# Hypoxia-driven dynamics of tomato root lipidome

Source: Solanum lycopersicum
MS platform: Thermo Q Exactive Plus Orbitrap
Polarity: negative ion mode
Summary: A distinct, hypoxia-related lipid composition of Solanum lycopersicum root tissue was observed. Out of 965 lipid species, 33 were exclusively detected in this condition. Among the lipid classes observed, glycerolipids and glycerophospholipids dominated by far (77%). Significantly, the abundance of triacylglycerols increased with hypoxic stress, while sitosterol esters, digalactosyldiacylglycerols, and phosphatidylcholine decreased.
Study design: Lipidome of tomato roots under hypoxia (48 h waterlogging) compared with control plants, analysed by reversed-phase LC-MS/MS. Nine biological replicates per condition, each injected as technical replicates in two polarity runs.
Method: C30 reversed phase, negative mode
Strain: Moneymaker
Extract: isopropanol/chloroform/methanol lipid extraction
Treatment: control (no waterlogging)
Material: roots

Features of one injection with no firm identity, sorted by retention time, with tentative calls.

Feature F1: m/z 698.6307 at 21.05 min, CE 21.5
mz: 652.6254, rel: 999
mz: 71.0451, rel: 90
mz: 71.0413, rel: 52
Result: Ion formula C42H84NO6-; adduct and structure open. Likely class: Sphingolipids. A better scan would help confirm this. Estimated probability 0.95.
Peak assignments: m/z 652.6254 C41H82NO4- loss of CH2O2

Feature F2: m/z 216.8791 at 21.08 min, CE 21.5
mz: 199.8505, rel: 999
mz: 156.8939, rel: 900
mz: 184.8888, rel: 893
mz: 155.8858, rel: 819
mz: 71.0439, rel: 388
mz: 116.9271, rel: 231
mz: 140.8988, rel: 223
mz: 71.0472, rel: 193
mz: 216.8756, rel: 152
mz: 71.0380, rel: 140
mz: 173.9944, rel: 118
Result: Likely inorganic or metal-containing ion. Estimated probability 0.80. The spectrum may be mixed.

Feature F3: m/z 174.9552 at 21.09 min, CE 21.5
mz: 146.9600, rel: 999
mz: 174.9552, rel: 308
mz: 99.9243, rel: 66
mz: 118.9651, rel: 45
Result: Likely inorganic or metal-containing ion. A better scan would help confirm this. Estimated probability 0.78.

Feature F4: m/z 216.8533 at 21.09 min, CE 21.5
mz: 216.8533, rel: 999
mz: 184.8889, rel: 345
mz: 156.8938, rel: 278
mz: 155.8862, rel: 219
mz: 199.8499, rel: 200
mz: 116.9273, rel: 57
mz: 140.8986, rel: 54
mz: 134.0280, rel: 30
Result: Likely inorganic or metal-containing ion. Estimated probability 0.80.

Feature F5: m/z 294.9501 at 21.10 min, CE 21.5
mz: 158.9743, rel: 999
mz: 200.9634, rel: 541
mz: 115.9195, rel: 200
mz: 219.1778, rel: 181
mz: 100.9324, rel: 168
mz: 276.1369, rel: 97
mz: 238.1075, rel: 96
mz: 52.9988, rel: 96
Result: Likely inorganic or metal-containing ion. Estimated probability 0.80.

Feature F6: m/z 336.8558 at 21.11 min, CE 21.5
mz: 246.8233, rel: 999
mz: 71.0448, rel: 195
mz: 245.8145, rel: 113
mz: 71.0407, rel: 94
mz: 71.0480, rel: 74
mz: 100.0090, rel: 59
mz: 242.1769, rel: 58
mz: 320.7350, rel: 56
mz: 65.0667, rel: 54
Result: Likely inorganic or metal-containing ion. Estimated probability 0.80.

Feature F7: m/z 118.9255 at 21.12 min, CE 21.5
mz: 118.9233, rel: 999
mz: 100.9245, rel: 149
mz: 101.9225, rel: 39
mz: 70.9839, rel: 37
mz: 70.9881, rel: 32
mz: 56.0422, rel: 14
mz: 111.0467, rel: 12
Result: Likely inorganic or metal-containing ion. A better scan would help confirm this. Estimated probability 0.78. The spectrum may be mixed.

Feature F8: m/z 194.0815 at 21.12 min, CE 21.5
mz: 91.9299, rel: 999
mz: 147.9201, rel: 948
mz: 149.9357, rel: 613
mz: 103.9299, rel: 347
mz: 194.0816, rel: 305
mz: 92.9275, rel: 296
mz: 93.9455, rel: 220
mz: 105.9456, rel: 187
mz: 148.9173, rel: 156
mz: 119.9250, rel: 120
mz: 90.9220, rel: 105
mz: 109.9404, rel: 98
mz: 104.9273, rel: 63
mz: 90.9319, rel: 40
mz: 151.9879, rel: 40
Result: Likely inorganic or metal-containing ion. Estimated probability 0.80. The spectrum may be mixed.

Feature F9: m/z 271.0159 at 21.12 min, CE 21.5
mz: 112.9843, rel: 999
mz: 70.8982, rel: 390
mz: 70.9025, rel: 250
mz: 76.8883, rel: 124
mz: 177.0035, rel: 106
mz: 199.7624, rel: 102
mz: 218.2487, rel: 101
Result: Likely inorganic or metal-containing ion. A better scan would help confirm this. Estimated probability 0.78.

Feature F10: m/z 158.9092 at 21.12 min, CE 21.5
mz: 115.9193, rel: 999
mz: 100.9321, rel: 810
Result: Likely inorganic or metal-containing ion. Estimated probability 0.80. The spectrum may be mixed.

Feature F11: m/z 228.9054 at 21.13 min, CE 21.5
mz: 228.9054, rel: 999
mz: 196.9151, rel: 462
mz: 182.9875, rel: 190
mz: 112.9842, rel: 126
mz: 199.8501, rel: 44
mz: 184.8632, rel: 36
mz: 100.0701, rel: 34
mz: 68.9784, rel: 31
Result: Likely inorganic or metal-containing ion. Estimated probability 0.80.

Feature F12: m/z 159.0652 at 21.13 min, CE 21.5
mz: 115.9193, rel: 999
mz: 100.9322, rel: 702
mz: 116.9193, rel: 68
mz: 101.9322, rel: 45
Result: Likely inorganic or metal-containing ion. Estimated probability 0.80. The spectrum may be mixed.

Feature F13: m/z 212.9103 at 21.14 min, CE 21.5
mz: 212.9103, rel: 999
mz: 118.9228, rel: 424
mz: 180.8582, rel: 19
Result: Likely inorganic or metal-containing ion. Estimated probability 0.80.

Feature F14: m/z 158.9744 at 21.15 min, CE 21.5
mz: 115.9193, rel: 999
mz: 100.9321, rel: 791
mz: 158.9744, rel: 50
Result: Likely inorganic or metal-containing ion. Estimated probability 0.80.

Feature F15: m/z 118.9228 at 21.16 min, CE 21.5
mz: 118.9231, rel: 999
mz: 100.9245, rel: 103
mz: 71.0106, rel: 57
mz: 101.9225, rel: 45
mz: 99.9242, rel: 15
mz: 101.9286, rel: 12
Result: Likely inorganic or metal-containing ion. A better scan would help confirm this. Estimated probability 0.78. The spectrum may be mixed.

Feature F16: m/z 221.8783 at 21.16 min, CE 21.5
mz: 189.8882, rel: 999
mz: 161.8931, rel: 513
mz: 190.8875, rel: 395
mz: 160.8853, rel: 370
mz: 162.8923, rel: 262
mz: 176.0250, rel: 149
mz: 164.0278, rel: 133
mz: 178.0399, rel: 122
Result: Likely inorganic or metal-containing ion. Estimated probability 0.80.

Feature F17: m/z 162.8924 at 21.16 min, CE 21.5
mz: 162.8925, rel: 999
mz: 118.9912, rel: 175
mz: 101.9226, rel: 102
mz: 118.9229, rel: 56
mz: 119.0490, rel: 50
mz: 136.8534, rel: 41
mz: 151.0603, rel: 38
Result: Likely inorganic or metal-containing ion. A better scan would help confirm this. Estimated probability 0.78.

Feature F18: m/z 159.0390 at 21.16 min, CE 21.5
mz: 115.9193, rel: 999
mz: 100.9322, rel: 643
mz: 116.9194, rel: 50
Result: Likely inorganic or metal-containing ion. Estimated probability 0.80. The spectrum may be mixed.

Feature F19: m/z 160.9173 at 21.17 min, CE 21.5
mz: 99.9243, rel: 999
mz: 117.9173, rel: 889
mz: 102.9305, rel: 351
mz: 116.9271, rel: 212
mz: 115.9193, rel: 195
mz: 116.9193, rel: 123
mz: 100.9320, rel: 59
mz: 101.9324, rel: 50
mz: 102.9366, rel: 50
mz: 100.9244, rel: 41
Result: Likely inorganic or metal-containing ion. Estimated probability 0.80. The spectrum may be mixed.
